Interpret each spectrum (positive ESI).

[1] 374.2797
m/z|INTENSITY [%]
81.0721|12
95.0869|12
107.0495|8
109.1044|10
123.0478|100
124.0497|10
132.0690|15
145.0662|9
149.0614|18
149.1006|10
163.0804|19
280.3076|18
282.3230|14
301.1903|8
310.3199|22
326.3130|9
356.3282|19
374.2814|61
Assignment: Small ions: 95.0869 C7H11+. It comes off at 388 s.

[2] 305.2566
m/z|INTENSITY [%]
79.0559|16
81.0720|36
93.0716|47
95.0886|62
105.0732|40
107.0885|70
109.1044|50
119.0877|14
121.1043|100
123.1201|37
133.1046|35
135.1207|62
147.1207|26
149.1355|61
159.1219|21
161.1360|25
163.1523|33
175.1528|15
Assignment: Small ions: 93.0716 C7H9+, 79.0559 C6H7+. It comes off at 400 s.

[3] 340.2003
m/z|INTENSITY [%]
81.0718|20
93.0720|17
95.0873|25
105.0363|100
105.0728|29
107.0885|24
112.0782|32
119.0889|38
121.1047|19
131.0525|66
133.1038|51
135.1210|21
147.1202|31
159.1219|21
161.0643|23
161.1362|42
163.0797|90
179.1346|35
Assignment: Small ions: 95.0873 C7H11+, 81.0718 C6H9+. It comes off at 391 s.

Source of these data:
Organism: Homo sapiens
Acquired on: impact
Extract: methanol-water (1:1)
Method: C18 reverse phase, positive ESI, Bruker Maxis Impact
Clinical group: type 1 diabetes
Material: feces
Data set: SEED Grants - - Fecal
MassIVE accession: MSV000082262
